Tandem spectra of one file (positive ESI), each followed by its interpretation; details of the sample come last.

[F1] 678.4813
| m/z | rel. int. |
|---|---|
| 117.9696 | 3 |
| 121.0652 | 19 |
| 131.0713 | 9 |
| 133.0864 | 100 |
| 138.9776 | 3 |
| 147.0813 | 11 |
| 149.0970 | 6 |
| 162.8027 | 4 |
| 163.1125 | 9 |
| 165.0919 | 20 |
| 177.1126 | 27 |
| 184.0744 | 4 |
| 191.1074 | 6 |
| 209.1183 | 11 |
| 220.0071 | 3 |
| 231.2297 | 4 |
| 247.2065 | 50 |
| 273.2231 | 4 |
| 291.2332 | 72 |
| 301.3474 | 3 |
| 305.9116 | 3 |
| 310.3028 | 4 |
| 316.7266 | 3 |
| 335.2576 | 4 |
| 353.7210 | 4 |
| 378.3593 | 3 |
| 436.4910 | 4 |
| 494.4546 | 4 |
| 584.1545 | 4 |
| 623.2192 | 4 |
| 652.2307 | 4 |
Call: [M+NH4]+ of C35H64O11; a weak lead is CCCCCCCCCc1ccc(OCCOCCOCCOCCOCCOCCOCCOCCOCCOCCO)cc1 or something close to it. It comes off at 413 s.
Fragment ions: m/z 291.2332 C19H31O2+; m/z 273.2231 C19H29O+; m/z 247.2065 C17H27O+; m/z 209.1183 C12H17O3+; m/z 191.1074 C12H15O2+; m/z 177.1126 C8H17O4+; m/z 165.0919 C10H13O2+; m/z 163.1125 C11H15O+; m/z 149.0970 C10H13O+; m/z 147.0813 C10H11O+; m/z 133.0864 C6H13O3+; m/z 131.0713 C6H11O3+; m/z 121.0652 C8H9O+
Chance of each structure for C35H64O11 [M+NH4]+: CCCCCCCCCc1ccc(OCCOCCOCCOCCOCCOCCOCCOCCOCCOCCO)cc1, p=0.34; CC(C)CC(C)CC(C)c1ccc(OCCOCCOCCOCCOCCOCCOCCOCCOCCOCCO)cc1, p=0.06; CCC(C)CCC(CC)c1ccc(OCCOCCOCCOCCOCCOCCOCCOCCOCCOCCO)cc1, p=0.06; CCCCCCC(C)(C)c1ccc(OCCOCCOCCOCCOCCOCCOCCOCCOCCOCCO)cc1, p=0.04; CC(C)CCCCCCc1ccc(OCCOCCOCCOCCOCCOCCOCCOCCOCCOCCO)cc1, p=0.03; other, p=0.47

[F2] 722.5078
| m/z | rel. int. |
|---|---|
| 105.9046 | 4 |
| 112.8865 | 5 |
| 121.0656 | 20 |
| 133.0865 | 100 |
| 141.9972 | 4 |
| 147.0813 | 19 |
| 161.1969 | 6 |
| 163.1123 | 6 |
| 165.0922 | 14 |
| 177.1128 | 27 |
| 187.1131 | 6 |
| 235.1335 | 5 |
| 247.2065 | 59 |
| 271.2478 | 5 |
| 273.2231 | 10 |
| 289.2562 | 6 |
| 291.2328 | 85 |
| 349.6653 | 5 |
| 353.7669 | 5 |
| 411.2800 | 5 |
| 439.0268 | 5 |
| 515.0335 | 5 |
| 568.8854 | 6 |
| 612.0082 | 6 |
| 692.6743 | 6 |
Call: [M+NH4]+ of C37H68O12; a weak lead is CCCCCCCCCc1ccc(OCCOCCOCCOCCOCCOCCOCCOCCOCCOCCOCCO)cc1 or something close to it. It comes off at 413 s.
Fragment ions: m/z 291.2328 C19H31O2+; m/z 273.2231 C19H29O+; m/z 247.2065 C17H27O+; m/z 235.1335 C14H19O3+; m/z 187.1131 C13H15O+; m/z 177.1128 C8H17O4+; m/z 165.0922 C10H13O2+; m/z 163.1123 C11H15O+; m/z 147.0813 C10H11O+; m/z 133.0865 C6H13O3+; m/z 121.0656 C8H9O+
Chance of each structure for C37H68O12 [M+NH4]+: CCCCCCCCCc1ccc(OCCOCCOCCOCCOCCOCCOCCOCCOCCOCCOCCO)cc1, p=0.39; CCCCCCC(C)(C)c1ccc(OCCOCCOCCOCCOCCOCCOCCOCCOCCOCCOCCO)cc1, p=0.05; CCC(C)CCC(CC)c1ccc(OCCOCCOCCOCCOCCOCCOCCOCCOCCOCCOCCO)cc1, p=0.05; CCCCCC(C)(CC)c1ccc(OCCOCCOCCOCCOCCOCCOCCOCCOCCOCCOCCO)cc1, p=0.04; other, p=0.47

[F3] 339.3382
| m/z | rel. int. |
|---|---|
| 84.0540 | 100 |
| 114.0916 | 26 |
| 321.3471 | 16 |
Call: Tentative composition C21H43N2O+. A better scan would help confirm this. Some main peaks are unassigned, so the spectrum may be mixed. It comes off at 415 s.

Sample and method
Sample origin: Homo sapiens
Mass spectrometer: LTQ Orbitrap Velos
Preparation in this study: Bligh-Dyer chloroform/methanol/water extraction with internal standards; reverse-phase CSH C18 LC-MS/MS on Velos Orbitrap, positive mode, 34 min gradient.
Sample metadata: time: 48 h; material: cells; strain: HEK293T; treatment: viral protein NSP9 plasmid
Project: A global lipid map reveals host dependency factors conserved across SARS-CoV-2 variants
